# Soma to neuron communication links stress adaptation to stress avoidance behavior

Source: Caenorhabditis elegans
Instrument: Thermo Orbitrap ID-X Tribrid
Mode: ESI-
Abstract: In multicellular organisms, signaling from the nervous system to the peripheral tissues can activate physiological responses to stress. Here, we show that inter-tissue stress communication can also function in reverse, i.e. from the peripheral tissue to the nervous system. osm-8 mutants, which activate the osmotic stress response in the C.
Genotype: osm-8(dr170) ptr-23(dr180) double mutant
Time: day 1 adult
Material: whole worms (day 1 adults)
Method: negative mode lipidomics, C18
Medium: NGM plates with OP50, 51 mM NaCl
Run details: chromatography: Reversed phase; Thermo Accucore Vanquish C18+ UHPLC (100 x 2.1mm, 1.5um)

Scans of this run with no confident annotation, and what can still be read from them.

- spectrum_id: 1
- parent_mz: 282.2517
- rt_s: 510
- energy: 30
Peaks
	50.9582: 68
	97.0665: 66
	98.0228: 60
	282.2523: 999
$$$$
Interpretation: Tentative composition C18H33O2-. The selected precursor is its M+1 isotope peak.

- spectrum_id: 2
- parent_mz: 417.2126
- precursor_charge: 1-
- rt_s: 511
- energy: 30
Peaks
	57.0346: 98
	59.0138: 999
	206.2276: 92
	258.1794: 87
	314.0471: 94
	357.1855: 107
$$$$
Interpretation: Tentative composition C20H33O9-. The spectrum may be mixed.
Peak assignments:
  59.0138 C2H3O2-
  57.0346 C3H5O-

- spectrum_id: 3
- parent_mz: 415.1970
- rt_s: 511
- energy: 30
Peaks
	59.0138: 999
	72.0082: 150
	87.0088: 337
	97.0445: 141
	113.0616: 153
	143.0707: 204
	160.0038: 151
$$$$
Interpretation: Tentative composition C20H31O9-. The spectrum may be mixed.
Peak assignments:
  143.0707 C7H11O3-
  113.0616 C6H9O2-
  87.0088 C3H3O3-
  59.0138 C2H3O2-

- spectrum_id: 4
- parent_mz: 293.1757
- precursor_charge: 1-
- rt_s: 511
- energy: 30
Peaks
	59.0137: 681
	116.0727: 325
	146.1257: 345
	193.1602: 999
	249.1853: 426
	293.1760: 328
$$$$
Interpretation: C17H25O4-; most likely C17H26O4 as [M-H]-. No structure assigned.
Peak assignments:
  293.1760 C17H25O4- precursor
  249.1853 C16H25O2-
  193.1602 C13H21O-
  59.0137 C2H3O2-

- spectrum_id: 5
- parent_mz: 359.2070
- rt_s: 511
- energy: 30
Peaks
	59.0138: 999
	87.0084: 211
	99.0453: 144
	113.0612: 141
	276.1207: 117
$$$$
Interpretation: Tentative composition C18H31O7-. The spectrum may be mixed.
Peak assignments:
  113.0612 C6H9O2-
  99.0453 C5H7O2-
  87.0084 C3H3O3-
  59.0138 C2H3O2-

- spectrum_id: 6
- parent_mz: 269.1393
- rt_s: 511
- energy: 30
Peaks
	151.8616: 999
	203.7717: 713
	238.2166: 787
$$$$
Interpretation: Tentative composition C14H21O5-. A better scan would help confirm this. The spectrum may be mixed.

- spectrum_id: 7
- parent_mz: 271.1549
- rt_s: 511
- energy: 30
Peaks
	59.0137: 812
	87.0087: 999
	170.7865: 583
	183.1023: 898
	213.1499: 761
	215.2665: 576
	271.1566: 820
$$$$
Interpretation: Ion formula C14H23O5-; adduct and structure open. A better scan would help confirm this. The spectrum may be mixed.
Peak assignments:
  271.1566 C14H23O5- precursor
  213.1499 C12H21O3-
  183.1023 C10H15O3-
  87.0087 C3H3O3-
  59.0137 C2H3O2-

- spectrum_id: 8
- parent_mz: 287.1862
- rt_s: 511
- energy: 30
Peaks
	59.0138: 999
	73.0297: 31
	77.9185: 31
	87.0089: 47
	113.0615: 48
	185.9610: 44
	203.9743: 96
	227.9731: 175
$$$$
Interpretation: Tentative composition C15H27O5-. This ion alone may not settle the call. The spectrum may be mixed.
Peak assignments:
  113.0615 C6H9O2-
  87.0089 C3H3O3-
  59.0138 C2H3O2-

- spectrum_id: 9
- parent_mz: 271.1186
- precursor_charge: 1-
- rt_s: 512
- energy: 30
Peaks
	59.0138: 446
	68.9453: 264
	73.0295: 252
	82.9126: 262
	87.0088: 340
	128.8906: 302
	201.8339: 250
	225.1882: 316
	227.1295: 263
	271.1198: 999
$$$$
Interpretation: Ion formula C13H19O6-; adduct and structure open. A better scan would help confirm this.

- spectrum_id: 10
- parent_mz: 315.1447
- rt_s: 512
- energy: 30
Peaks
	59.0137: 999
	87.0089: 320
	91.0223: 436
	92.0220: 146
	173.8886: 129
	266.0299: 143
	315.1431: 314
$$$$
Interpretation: Ion formula C15H23O7-; adduct and structure open. A better scan would help confirm this.
Peak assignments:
  315.1431 C15H23O7- precursor
  87.0089 C3H3O3-
  59.0137 C2H3O2-

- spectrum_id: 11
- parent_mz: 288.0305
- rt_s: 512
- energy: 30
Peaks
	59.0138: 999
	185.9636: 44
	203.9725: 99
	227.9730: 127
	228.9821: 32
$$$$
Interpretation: Tentative formulas, best first: C11H12Cl2N3O2- (79% of fragment height). The spectrum may be mixed.

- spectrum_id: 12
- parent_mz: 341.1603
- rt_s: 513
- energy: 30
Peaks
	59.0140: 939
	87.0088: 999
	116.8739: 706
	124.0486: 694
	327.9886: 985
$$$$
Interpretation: Tentative composition C17H25O7-. The spectrum may be mixed.

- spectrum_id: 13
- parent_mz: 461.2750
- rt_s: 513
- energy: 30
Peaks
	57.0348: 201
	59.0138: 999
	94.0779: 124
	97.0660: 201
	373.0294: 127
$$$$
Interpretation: Tentative formulas, best first: C23H41O9- (73% of fragment height). Assuming C23H41O9-: assigned ions: 97.0660 C6H9O-, 59.0138 C2H3O2-, 57.0348 C3H5O-. The spectrum may be mixed.

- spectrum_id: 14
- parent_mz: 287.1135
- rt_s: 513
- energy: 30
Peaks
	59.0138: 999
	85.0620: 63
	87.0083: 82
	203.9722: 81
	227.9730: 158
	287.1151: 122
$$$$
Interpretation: Tentative composition C13H19O7-. The spectrum may be mixed.
Peak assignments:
  287.1151 C13H19O7- precursor
  87.0083 C3H3O3-
  59.0138 C2H3O2-

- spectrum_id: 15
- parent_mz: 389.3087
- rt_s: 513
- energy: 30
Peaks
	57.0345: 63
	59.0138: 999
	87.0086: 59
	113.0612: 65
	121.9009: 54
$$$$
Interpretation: Tentative formulas, best first: C22H45O3S- (88% of fragment height). If right, neutral C22H46O3S, [M-H]-. Assuming C22H45O3S-: fragment formulas: 113.0612 C6H9O2-, 87.0086 C3H3O3-, 59.0138 C2H3O2-, 57.0345 C3H5O-. The spectrum may be mixed.

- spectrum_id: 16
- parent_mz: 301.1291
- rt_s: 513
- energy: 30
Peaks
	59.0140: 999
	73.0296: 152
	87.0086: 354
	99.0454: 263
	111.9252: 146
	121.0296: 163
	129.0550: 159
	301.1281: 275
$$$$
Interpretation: Tentative composition C14H21O7-. The spectrum may be mixed.
Peak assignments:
  301.1281 C14H21O7- precursor
  129.0550 C6H9O3-
  121.0296 C7H5O2-
  99.0454 C5H7O2-
  87.0086 C3H3O3-
  73.0296 C3H5O2-
  59.0140 C2H3O2-

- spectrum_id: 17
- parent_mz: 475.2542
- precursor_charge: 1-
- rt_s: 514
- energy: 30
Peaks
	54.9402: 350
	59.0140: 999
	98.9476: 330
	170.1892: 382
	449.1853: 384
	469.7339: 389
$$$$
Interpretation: Ion formula C23H39O10-; adduct and structure open. A better scan would help confirm this. Some main peaks are unassigned, so the spectrum may be mixed. The spectrum may be mixed.

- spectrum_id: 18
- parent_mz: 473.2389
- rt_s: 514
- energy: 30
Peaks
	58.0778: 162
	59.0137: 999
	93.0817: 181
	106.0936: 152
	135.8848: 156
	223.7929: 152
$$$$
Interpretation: Tentative composition C23H37O10-. A better scan would help confirm this. The spectrum may be mixed.
Peak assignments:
  59.0137 C2H3O2-

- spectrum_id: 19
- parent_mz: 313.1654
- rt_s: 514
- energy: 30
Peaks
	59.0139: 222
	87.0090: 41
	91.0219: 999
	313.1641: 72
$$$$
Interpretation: Tentative composition C16H25O6-. A better scan would help confirm this. Some main peaks are unassigned, so the spectrum may be mixed. The spectrum may be mixed.

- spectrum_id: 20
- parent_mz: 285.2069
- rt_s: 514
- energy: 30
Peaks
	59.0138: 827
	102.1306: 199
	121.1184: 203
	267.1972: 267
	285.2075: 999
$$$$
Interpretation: C16H29O4-; most likely C16H30O4 as [M-H]-. No structure assigned. The spectrum may be mixed.
Peak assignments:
  285.2075 C16H29O4- precursor
  267.1972 C16H27O3-
  59.0138 C2H3O2-

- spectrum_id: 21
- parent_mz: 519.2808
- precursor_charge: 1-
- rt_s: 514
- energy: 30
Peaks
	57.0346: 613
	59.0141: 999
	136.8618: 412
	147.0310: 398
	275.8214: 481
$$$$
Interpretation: Tentative composition C25H43O11-. A better scan would help confirm this.
Peak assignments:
  59.0141 C2H3O2-
  57.0346 C3H5O-

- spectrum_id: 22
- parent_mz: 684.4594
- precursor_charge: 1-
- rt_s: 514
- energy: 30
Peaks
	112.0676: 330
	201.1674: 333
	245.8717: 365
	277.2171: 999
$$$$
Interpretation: Ion formula C37H67NO8P-; adduct and structure open. A better scan would help confirm this. Some main peaks are unassigned, so the spectrum may be mixed.

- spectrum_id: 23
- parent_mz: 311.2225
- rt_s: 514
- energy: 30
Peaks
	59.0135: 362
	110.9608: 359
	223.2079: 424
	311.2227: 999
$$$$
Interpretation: Tentative composition C18H31O4-. A better scan would help confirm this. The spectrum may be mixed.

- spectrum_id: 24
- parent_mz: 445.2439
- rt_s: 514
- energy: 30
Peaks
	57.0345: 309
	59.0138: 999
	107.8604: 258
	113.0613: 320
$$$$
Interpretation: Tentative composition C22H37O9-. A better scan would help confirm this. The spectrum may be mixed.
Peak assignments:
  113.0613 C6H9O2-
  59.0138 C2H3O2-
  57.0345 C3H5O-

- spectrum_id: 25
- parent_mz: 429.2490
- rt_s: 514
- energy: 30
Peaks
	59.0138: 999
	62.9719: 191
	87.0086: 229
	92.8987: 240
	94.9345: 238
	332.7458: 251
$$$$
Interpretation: Tentative composition C22H37O8-. The spectrum may be mixed.
Peak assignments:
  87.0086 C3H3O3-
  59.0138 C2H3O2-

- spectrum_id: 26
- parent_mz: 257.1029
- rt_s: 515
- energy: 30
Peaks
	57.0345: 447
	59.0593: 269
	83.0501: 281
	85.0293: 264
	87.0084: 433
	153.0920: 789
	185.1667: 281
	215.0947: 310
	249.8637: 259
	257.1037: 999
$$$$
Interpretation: [M-H]- of C12H18O6; best candidate, uncertain: CC(=O)C1(C)CC2(O)OC(C)(C(C)=O)OC2(C)O1. The spectrum may be mixed.
Peak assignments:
  257.1037 C12H17O6- precursor
  153.0920 C9H13O2-
  87.0084 C3H3O3-
  85.0293 C4H5O2-
  83.0501 C5H7O-
  57.0345 C3H5O-
Possible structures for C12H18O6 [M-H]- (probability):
  0.63 CC(=O)C1(C)CC2(O)OC(C)(C(C)=O)OC2(C)O1
  0.37 other

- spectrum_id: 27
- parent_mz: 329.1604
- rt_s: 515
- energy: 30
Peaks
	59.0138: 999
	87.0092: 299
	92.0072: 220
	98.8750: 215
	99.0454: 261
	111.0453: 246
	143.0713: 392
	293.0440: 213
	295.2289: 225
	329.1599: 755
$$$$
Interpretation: Tentative composition C16H25O7-. A better scan would help confirm this. The spectrum may be mixed.
Peak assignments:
  329.1599 C16H25O7- precursor
  143.0713 C7H11O3-
  111.0453 C6H7O2-
  99.0454 C5H7O2-
  87.0092 C3H3O3-
  59.0138 C2H3O2-

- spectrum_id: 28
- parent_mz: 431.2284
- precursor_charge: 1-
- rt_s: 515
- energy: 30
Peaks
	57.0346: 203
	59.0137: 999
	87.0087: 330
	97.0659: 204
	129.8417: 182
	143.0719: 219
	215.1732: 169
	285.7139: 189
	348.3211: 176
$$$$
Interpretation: Tentative composition C21H35O9-.
Peak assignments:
  143.0719 C7H11O3-
  97.0659 C6H9O-
  87.0087 C3H3O3-
  59.0137 C2H3O2-
  57.0346 C3H5O-

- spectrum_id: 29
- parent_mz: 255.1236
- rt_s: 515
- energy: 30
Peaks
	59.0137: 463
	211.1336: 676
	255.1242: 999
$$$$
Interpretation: C13H19O5-; most likely C13H20O5 as [M-H]-. No structure assigned. The spectrum may be mixed.
Peak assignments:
  255.1242 C13H19O5- precursor
  211.1336 C12H19O3-
  59.0137 C2H3O2-

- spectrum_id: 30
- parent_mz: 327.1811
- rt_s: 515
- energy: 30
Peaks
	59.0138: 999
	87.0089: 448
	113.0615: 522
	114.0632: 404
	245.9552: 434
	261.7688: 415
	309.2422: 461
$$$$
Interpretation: Tentative composition C17H27O6-. The spectrum may be mixed.
Peak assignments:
  113.0615 C6H9O2-
  87.0089 C3H3O3-
  59.0138 C2H3O2-
